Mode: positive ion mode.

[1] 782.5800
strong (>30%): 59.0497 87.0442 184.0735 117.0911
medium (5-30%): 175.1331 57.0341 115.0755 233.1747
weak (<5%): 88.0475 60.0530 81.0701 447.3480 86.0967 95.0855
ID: Fragments with one fitting formula: 87.0442 C4H7O2+, 59.0497 C3H7O+, 57.0341 C3H5O+. Retention 6.4 min.

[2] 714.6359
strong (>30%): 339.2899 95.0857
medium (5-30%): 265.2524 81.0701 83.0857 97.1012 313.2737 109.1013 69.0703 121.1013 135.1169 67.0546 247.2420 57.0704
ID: Tentative formulas, best first: C46H84NO4+, score 0.33. Fragments with one fitting formula: 135.1169 C10H15+, 109.1013 C8H13+, 97.1012 C7H13+, 95.0857 C7H11+, 83.0857 C6H11+, 81.0701 C6H9+, 69.0703 C5H9+, 67.0546 C5H7+, 57.0704 C4H9+. Retention 6.5 min.

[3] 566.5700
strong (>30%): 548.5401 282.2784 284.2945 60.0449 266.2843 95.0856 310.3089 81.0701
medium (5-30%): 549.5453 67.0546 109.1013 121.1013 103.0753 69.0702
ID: Best ion formula, uncertain: C36H73N2O2+. What was isolated is the M+1 isotope of that ion. Retention 6.5 min.

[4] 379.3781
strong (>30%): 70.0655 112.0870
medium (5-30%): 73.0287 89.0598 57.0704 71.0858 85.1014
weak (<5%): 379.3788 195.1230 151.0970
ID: Fragments with one fitting formula: 89.0598 C4H9O2+, 85.1014 C6H13+, 73.0287 C3H5O2+, 71.0858 C5H11+, 70.0655 C4H8N+, 57.0704 C4H9+. Often a marker: 70.0655 (proline immonium); isomers are possible. Retention 6.9 min.

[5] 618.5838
strong (>30%): 236.2375 [C16H30N+]
medium (5-30%): 264.2688 [C18H34N+] 254.2483 [C16H32NO+] 224.2373 [C15H30N+] 262.2528 [C18H32N+] 237.2401 307.1874
weak (<5%): 82.0653 [C5H8N+] 600.5683 [C40H74NO2+] 81.0702 [C6H9+] 95.0855 319.1885 291.1927
ID: A weak lead: Cer 40:3;O2, C40H75NO3, [M+H]+. Retention 7.1 min.

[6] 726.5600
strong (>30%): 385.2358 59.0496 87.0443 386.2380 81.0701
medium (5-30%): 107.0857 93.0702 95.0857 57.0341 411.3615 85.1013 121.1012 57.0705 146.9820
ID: Fragments with one fitting formula: 107.0857 C8H11+, 95.0857 C7H11+, 93.0702 C7H9+, 87.0443 C4H7O2+, 85.1013 C6H13+, 81.0701 C6H9+, 59.0496 C3H7O+, 57.0705 C4H9+, 57.0341 C3H5O+. Retention 7.2 min.

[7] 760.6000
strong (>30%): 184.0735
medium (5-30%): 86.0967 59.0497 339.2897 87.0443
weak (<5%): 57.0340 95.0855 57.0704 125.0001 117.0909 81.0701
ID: Fragments with one fitting formula: 87.0443 C4H7O2+, 86.0967 C5H12N+, 59.0497 C3H7O+. Retention 7.3 min.

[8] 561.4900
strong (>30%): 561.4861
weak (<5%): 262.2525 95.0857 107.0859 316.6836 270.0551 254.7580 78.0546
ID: Best ion formula, uncertain: C36H65O4+. A better scan would help confirm this. Retention 7.6 min.

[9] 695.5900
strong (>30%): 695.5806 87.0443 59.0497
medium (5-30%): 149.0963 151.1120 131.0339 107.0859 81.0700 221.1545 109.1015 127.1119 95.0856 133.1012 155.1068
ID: Fragments with one fitting formula: 109.1015 C8H13+, 107.0859 C8H11+, 95.0856 C7H11+, 87.0443 C4H7O2+, 81.0700 C6H9+, 59.0497 C3H7O+. Retention 7.6 min.

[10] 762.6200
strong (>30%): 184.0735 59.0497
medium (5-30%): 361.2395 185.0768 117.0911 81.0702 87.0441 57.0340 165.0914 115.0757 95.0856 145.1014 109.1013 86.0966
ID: Fragments with one fitting formula: 145.1014 C11H13+, 109.1013 C8H13+, 95.0856 C7H11+, 87.0441 C4H7O2+, 86.0966 C5H12N+, 81.0702 C6H9+, 59.0497 C3H7O+, 57.0340 C3H5O+. Retention 7.6 min.

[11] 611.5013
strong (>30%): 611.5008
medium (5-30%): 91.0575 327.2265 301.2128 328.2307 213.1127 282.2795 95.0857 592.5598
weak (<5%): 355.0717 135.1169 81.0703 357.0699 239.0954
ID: The ion is C38H68NaO4+. This ion alone may not settle the call. Retention 7.6 min.

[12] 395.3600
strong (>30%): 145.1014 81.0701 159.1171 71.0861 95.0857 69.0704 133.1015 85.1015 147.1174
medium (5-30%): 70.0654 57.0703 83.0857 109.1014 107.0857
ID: Fragments with one fitting formula: 159.1171 C12H15+, 147.1174 C11H15+, 145.1014 C11H13+, 109.1014 C8H13+, 107.0857 C8H11+, 95.0857 C7H11+, 85.1015 C6H13+, 83.0857 C6H11+, 81.0701 C6H9+, 71.0861 C5H11+, 70.0654 C4H8N+, 69.0704 C5H9+, 57.0703 C4H9+. Often a marker: 70.0654 (proline immonium); isomers are possible. Retention 7.7 min.

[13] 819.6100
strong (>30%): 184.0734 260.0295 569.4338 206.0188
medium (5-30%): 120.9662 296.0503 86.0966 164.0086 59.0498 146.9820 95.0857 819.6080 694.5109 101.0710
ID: A weak lead: PC O-40:7, C48H84NO7P, [M+H]+. What was isolated is the M+1 isotope of that ion. Retention 7.7 min.

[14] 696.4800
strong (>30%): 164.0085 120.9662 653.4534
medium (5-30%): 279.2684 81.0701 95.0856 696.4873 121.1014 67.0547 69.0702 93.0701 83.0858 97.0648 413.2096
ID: Fragments with one fitting formula: 95.0856 C7H11+, 93.0701 C7H9+, 83.0858 C6H11+, 81.0701 C6H9+, 69.0702 C5H9+, 67.0547 C5H7+. Retention 7.7 min.

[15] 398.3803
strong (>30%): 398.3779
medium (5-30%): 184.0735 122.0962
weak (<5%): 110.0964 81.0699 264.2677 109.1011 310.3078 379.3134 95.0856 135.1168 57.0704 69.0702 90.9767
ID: Fragments with one fitting formula: 135.1168 C10H15+, 122.0962 C8H12N+, 110.0964 C7H12N+, 109.1011 C8H13+, 95.0856 C7H11+, 81.0699 C6H9+, 69.0702 C5H9+, 57.0704 C4H9+. Retention 7.7 min.

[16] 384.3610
strong (>30%): 384.3624 [precursor]
medium (5-30%): 108.0808 [C7H10N+] 96.0808 [C6H10N+] 296.2942
weak (<5%): 90.9768 72.0812 [C4H10N+] 367.3699 95.0856 [C7H11+] 122.0963 [C8H12N+] 81.0700 [C6H9+] 82.0652 [C5H8N+] 57.0704 [C4H9+] 121.1011 109.1012 [C8H13+]
ID: C27H46N+; most likely C27H45N as [M+H]+. No structure assigned. Class: Steroids and steroid derivatives. Retention 7.7 min.
Structure candidates for C27H45N [M+H]+, most likely first: CC(C)CCCC(C)C1CCC2C3CCC4=CC(=N)CCC4(C)C3CCC12C (in silico), p=18%; other, p=82%

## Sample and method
Sample origin: Homo sapiens
Instrument: Q Exactive
Preparation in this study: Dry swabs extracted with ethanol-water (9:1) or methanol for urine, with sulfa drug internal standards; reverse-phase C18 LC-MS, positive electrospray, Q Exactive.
Extract: ethanol-water (9:1)
Method: C18 positive ESI, Q Exactive
Clinical group: healthy
Material: anal region
Study: Amerindians UrbanizationGradient
